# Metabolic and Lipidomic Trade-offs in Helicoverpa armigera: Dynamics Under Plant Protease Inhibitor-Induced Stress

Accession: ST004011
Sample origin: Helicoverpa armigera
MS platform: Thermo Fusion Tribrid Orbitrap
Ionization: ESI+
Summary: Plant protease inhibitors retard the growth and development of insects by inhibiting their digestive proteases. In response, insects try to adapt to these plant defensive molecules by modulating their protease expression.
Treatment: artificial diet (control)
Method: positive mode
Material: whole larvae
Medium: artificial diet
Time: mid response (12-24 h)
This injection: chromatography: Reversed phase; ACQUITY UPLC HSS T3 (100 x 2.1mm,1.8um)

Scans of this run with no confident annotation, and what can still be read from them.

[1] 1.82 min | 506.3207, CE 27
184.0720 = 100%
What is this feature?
Candidate ion formulas, none certain: C27H44N3O6+, score 0.40; C32H44NO4+, score 0.23. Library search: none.

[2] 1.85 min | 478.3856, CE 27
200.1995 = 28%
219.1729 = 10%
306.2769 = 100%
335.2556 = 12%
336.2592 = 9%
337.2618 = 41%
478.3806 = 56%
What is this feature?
Candidate ion formulas, none certain: C29H52NO4+, score 0.44. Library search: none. The spectrum may be mixed.

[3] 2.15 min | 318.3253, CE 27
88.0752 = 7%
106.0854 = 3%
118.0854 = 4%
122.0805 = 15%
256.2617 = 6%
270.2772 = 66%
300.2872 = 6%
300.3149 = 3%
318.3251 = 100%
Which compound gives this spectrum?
By mass alone: 118.0854 C5H12NO2+, 88.0752 C4H10NO+. Formula: undetermined. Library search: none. The spectrum may be mixed.

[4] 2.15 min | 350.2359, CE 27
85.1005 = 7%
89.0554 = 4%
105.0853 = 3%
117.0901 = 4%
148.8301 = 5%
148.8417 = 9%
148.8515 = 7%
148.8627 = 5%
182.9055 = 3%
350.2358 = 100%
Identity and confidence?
Ion formula probably C19H34NaO4+. What was isolated is the M+1 isotope of that ion.

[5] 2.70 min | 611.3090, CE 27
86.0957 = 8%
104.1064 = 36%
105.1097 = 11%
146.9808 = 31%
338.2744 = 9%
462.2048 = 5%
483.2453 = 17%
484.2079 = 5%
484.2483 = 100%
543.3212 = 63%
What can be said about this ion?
By mass alone: 104.1064 C5H14NO+, 86.0957 C5H12N+. Formula: undetermined. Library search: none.

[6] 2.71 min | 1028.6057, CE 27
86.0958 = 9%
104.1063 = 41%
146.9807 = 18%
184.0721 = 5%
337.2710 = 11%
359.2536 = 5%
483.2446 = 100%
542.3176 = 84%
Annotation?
By mass alone: 104.1063 C5H14NO+, 86.0958 C5H12N+. Formula: undetermined. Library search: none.

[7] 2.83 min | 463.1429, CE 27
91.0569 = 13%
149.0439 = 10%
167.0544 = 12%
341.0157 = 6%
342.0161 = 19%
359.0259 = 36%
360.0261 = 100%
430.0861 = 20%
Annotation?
Likely siloxane background ion. A better scan would help confirm this.

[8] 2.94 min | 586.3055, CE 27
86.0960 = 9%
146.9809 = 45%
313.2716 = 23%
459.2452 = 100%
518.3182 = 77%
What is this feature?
By mass alone: 86.0960 C5H12N+. Candidate ion formulas, none certain: C33H45KN3O4+, score 0.47. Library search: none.

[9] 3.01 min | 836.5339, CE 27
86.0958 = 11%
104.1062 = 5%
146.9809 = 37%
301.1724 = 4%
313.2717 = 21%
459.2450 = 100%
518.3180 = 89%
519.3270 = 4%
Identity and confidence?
By mass alone: 104.1062 C5H14NO+, 86.0958 C5H12N+. Formula: undetermined. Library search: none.

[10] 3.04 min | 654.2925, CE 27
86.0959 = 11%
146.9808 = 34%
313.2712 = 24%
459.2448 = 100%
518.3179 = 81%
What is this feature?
By mass alone: 86.0959 C5H12N+. Candidate ion formulas, none certain: C35H44NO11+, score 0.11. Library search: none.

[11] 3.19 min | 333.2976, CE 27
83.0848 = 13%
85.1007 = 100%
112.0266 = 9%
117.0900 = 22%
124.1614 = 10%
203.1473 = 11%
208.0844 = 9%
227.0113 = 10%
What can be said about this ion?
Ion formula probably C19H41O4+.
Fragment ions: 83.0848 = C6H11+; 85.1007 = C6H13+; 117.0900 = C6H13O2+

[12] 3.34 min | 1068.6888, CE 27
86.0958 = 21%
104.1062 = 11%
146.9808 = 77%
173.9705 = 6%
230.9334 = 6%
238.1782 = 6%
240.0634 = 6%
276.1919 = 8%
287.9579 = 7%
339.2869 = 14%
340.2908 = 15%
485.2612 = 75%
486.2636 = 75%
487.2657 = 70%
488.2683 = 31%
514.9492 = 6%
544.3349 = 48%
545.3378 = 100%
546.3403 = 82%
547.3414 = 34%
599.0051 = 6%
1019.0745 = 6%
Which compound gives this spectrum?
By mass alone: 104.1062 C5H14NO+, 86.0958 C5H12N+. Formula: undetermined. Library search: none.

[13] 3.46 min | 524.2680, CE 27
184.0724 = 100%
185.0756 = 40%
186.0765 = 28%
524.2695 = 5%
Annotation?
Candidate ion formulas, none certain: C21H43NNaO12+, score 0.25. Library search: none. The spectrum may be mixed.

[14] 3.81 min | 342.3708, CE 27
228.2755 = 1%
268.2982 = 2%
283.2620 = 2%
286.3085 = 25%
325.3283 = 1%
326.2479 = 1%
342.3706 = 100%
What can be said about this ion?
Ion formula probably C22H48NO+.
Fragment ions: 268.2982 = C18H38N+; 286.3085 = C18H40NO+; 342.3706 = C22H48NO+ (precursor)

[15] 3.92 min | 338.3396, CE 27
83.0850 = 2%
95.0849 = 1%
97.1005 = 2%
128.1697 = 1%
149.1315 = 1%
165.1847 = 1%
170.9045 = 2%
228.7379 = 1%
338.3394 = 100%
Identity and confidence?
Ion formula probably C22H44NO+.
Fragment ions: 83.0850 = C6H11+; 95.0849 = C7H11+; 97.1005 = C7H13+; 149.1315 = C11H17+; 338.3394 = C22H44NO+ (precursor)
